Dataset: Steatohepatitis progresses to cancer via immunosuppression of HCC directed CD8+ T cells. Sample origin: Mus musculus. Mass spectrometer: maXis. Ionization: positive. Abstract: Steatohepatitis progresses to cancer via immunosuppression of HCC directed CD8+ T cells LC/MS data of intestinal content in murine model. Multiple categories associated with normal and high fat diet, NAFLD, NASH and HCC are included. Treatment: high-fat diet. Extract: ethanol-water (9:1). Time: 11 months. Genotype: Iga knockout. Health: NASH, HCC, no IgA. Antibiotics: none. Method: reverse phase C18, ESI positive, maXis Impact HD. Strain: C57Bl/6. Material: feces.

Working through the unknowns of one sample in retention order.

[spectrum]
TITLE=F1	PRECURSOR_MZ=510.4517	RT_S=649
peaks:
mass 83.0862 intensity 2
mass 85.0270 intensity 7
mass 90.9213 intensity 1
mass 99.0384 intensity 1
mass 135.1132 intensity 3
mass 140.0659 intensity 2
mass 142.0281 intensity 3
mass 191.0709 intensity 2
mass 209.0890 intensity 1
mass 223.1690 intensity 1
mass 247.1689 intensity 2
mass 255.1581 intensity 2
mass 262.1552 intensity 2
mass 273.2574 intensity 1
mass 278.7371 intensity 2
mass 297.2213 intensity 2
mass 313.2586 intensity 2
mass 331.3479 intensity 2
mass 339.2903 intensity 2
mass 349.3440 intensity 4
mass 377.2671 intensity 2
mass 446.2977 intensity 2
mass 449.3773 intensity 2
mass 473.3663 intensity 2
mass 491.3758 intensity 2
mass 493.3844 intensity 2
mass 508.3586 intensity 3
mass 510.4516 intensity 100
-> Tentative composition C31H60NO4+. A better scan would help confirm this.

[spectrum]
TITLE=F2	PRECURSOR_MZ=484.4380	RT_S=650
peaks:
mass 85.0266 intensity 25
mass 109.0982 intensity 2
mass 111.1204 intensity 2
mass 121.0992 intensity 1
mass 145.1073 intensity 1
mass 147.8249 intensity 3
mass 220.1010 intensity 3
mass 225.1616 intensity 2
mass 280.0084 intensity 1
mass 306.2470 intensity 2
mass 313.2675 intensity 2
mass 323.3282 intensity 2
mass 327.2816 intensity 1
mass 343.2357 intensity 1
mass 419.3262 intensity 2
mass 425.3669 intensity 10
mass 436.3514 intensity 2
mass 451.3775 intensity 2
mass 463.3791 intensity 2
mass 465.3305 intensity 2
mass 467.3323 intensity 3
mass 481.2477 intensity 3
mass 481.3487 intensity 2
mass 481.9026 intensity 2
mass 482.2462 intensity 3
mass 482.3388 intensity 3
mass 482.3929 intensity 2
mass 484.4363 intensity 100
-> Tentative composition C29H58NO4+.

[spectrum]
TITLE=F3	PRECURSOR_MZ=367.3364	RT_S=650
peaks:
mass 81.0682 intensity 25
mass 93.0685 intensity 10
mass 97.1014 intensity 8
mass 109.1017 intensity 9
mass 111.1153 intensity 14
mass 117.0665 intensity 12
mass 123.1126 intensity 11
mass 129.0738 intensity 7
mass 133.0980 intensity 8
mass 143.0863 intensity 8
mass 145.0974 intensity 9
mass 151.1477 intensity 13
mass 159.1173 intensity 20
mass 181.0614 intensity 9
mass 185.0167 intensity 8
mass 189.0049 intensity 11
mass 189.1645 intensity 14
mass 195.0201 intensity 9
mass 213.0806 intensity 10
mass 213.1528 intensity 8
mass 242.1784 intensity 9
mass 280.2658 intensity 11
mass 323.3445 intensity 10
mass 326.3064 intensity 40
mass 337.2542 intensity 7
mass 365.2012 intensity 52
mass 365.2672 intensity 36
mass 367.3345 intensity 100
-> Tentative composition C27H43+. A better scan would help confirm this.

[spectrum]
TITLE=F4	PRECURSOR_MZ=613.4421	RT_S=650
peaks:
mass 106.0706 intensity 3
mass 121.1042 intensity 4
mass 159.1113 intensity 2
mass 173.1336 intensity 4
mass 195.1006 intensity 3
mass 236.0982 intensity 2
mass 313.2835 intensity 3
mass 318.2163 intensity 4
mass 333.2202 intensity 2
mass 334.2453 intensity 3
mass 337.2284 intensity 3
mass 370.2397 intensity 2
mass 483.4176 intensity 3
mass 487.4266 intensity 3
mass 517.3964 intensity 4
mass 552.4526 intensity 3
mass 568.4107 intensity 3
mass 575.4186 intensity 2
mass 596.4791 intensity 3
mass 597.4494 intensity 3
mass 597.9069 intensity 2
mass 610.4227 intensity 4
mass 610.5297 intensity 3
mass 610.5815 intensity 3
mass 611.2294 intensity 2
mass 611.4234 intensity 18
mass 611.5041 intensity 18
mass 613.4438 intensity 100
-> Tentative composition C36H62NaO6+. This ion alone may not settle the call.

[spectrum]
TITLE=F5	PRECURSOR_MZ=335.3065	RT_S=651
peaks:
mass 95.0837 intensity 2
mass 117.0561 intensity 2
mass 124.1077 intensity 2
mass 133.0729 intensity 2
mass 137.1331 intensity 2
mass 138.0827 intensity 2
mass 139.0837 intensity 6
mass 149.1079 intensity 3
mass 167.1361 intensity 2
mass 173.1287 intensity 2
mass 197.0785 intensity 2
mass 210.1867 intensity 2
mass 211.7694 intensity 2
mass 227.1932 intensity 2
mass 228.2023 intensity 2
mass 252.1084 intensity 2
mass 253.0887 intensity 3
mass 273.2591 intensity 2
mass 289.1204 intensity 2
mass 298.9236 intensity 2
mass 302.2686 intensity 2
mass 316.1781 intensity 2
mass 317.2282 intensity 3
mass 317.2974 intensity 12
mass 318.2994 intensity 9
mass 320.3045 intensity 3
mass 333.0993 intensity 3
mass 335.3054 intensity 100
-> Tentative composition C21H39N2O+. A better scan would help confirm this.

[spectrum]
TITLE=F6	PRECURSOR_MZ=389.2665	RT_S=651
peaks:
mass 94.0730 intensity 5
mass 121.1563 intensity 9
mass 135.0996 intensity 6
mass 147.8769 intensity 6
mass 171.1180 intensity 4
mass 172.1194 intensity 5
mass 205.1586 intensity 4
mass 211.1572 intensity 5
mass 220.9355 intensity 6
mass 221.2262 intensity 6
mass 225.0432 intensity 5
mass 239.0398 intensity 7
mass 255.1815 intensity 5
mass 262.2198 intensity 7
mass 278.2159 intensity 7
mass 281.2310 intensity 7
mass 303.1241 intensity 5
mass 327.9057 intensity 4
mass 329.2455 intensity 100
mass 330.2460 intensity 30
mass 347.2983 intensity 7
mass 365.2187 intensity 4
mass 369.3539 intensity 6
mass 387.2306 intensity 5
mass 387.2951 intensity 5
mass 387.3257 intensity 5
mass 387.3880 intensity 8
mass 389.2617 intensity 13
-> Likely formula C22H38O4 ([M+Na]+, ion C22H38NaO4+). A better scan would help confirm this.
Candidates for C22H38O4 [M+Na]+, with the chance of each: CC(=O)OC1(C)CCC2C(C)(C)CCCC2(C)C1CCC(C)CC(=O)O, p=27%; something else, p=73%
Fragment ions: 205.1586 C14H21O+; 221.2262 C16H29+; 329.2455 C22H33O2+; 389.2617 precursor

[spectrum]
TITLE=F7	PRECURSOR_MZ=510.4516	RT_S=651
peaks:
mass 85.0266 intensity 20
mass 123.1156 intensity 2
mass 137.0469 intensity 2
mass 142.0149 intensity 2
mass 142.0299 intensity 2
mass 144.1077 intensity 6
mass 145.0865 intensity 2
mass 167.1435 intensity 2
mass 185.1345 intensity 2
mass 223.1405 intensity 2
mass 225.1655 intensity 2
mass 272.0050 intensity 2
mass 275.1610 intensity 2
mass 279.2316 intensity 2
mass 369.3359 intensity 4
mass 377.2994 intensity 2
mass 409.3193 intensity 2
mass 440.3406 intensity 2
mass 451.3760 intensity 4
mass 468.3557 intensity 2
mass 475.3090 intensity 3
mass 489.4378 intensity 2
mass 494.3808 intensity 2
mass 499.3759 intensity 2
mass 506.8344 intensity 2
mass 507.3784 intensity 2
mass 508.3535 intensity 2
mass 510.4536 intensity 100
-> Neutral losses: C3H9N to 451.3760. Fragments with one fitting formula: 123.1156 C9H15+.

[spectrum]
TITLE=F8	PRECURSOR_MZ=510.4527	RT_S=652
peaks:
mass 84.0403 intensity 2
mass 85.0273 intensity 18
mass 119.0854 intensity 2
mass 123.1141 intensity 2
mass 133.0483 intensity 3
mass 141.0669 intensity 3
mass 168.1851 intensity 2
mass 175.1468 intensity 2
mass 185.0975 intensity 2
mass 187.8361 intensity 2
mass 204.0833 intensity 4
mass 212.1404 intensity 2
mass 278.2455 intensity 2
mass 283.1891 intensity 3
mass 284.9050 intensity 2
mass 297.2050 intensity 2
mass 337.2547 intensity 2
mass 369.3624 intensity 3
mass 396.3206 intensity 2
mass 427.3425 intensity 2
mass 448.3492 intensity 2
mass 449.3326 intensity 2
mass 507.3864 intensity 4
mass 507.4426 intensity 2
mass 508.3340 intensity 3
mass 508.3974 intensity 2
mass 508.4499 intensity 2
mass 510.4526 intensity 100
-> Tentative composition C31H60NO4+.

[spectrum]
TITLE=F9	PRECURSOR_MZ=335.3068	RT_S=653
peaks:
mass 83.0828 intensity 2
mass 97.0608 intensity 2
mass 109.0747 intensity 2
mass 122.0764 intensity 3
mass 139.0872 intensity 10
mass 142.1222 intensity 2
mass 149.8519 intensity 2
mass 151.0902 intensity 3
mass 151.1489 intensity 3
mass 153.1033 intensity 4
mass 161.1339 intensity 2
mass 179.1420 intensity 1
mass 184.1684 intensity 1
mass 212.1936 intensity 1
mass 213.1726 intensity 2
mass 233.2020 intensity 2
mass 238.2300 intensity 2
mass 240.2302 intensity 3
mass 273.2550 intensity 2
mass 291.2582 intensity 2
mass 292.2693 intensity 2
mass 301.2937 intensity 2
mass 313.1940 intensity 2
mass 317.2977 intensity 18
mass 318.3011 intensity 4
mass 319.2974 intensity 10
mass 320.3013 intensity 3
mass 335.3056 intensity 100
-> Tentative composition C21H39N2O+. A better scan would help confirm this.

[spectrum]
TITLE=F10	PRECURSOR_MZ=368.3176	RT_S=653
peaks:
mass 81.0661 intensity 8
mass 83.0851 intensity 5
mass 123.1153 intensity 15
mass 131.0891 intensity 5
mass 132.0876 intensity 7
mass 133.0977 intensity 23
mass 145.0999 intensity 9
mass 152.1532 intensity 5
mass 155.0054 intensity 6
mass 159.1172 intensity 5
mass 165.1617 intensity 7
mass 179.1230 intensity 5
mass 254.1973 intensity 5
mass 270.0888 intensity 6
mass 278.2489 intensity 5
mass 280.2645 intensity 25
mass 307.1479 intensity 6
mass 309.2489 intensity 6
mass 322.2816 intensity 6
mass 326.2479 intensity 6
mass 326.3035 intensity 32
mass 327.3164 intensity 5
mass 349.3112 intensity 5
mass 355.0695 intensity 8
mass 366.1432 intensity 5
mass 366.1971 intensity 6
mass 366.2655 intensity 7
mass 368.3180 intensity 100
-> Fragments with one fitting formula: 145.0999 C11H13+, 83.0851 C6H11+.

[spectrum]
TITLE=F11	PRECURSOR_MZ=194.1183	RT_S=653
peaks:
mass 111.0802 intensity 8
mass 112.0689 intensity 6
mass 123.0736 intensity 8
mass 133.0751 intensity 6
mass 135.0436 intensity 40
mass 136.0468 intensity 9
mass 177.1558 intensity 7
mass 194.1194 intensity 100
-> Neutral losses: C3H9N to 135.0436. Fragments with one fitting formula: 111.0802 C7H11O+. Candidate ion formulas, none certain: C11H16NO2+ (score 0.19, explains 41%).

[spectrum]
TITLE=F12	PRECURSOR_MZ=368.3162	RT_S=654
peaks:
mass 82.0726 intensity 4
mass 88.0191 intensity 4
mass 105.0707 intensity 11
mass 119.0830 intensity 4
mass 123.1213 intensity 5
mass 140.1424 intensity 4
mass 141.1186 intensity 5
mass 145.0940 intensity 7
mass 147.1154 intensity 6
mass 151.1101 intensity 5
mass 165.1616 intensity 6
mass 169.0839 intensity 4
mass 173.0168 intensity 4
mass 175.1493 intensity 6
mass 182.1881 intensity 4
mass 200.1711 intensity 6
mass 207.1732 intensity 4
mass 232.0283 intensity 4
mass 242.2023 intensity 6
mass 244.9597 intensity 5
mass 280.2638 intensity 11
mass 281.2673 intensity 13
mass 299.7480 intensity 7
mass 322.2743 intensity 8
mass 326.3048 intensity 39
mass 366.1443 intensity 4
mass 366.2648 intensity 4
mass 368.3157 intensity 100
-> Tentative composition C22H42NO3+.

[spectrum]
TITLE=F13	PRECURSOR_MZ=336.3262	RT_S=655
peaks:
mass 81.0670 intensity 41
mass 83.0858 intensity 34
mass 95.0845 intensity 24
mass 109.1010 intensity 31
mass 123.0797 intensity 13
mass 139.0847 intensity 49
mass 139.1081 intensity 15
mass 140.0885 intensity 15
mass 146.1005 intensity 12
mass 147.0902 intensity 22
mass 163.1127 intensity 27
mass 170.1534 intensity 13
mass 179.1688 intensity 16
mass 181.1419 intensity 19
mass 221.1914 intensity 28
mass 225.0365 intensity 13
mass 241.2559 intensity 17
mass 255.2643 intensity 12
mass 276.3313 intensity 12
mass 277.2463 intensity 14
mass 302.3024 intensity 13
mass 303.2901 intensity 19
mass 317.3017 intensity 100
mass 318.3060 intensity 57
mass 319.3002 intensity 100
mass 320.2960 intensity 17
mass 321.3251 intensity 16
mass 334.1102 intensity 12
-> Composition C22H42NO+; not identified further. A better scan would help confirm this.

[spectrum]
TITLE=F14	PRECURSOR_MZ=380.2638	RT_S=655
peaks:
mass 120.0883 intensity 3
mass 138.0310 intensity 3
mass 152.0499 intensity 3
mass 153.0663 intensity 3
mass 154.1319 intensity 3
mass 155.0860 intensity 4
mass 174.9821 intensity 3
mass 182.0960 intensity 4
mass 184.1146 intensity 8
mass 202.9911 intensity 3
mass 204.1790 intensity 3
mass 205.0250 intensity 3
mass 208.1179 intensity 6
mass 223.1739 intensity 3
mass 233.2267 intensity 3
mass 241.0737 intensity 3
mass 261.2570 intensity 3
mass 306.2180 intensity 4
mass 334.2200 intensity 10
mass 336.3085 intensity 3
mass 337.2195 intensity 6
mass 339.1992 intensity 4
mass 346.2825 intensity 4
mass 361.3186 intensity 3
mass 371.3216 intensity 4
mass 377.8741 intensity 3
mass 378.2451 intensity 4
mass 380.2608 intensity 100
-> Neutral losses: C2H6O to 334.2200.

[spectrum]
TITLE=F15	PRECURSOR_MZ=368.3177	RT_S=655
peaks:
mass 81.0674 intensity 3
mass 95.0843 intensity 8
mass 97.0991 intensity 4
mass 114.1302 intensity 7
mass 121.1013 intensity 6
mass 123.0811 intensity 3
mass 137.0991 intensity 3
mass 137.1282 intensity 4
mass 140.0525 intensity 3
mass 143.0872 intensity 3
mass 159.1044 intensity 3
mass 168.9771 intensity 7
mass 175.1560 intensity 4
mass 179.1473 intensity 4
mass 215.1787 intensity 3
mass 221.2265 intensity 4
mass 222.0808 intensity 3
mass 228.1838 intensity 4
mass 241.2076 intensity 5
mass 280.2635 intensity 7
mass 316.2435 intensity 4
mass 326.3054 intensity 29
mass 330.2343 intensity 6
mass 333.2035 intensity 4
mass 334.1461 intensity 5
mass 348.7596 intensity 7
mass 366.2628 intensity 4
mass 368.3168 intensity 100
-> Neutral losses: C2H2O to 326.3054. Fragments with one fitting formula: 121.1013 C9H13+, 95.0843 C7H11+. Candidate ion formulas, none certain: C22H42NO3+ (score 0.36, explains 36%).

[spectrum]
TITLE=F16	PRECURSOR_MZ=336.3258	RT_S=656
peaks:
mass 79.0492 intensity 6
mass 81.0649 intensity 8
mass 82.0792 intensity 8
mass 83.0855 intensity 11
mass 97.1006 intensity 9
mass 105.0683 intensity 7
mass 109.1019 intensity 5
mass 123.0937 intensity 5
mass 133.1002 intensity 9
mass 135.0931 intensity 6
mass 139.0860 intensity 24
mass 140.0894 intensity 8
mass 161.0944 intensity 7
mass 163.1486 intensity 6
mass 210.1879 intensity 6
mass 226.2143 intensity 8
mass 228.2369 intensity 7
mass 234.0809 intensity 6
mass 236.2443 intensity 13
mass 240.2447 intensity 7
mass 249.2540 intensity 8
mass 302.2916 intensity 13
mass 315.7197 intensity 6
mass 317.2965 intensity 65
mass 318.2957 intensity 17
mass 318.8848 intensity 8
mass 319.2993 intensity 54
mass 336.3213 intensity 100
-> Composition C22H42NO+; not identified further. A better scan would help confirm this.

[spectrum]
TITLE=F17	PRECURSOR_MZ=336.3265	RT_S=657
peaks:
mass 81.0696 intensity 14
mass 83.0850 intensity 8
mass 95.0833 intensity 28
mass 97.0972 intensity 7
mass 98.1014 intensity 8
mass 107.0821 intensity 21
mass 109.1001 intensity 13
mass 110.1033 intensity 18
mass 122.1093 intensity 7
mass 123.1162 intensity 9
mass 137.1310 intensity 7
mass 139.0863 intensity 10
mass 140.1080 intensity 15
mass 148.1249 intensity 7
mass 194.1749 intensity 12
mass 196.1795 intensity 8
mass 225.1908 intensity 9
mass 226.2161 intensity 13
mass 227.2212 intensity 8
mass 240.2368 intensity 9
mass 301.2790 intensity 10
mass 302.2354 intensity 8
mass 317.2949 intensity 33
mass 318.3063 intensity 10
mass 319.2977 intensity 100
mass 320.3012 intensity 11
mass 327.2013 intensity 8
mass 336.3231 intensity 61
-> Composition C22H42NO+; not identified further.

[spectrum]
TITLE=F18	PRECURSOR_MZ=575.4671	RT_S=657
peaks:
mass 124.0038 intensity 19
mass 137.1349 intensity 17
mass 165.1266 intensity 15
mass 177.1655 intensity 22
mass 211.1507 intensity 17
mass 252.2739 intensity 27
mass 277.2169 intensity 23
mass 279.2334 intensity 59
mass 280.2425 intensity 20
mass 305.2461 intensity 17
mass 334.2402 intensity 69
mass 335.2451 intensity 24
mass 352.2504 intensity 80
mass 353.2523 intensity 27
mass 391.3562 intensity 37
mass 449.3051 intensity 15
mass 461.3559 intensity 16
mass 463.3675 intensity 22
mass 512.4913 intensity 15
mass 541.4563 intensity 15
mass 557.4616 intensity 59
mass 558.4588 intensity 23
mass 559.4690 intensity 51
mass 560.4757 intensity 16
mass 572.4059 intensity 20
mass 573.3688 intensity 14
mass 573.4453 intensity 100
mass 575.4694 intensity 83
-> Fragments with one fitting formula: 165.1266 C11H17O+.

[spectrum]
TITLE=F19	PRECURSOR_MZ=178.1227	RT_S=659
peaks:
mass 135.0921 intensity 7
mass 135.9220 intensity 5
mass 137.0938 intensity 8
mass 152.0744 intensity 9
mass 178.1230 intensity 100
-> Tentative composition C11H16NO+.
